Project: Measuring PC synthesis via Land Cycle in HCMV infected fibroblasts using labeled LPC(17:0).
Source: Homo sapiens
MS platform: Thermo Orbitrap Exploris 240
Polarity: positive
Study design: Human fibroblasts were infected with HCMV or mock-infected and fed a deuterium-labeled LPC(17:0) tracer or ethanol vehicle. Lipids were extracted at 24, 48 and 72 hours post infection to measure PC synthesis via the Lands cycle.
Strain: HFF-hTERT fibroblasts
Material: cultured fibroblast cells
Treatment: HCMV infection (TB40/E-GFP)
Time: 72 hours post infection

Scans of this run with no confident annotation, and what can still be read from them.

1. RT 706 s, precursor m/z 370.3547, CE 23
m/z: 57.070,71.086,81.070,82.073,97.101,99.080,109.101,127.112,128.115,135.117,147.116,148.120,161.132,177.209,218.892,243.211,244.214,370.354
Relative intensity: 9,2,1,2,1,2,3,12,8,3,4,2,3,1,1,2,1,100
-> Composition C27H45+; not identified further. What was isolated is the M+1 isotope of that ion.

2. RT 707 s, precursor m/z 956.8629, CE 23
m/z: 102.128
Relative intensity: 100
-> Composition C61H114NO6+; not identified further. A better scan would help confirm this. (p = 0.94)

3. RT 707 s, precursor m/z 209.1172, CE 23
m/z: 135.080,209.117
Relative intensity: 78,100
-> Likely formula C12H16O3 ([M+H]+, ion C12H17O3+). (p = 0.78).
Peak formulas, by exact mass: 135.080: C9H11O+ (C3H6O2 lost) | 209.117: C12H17O3+ (precursor)
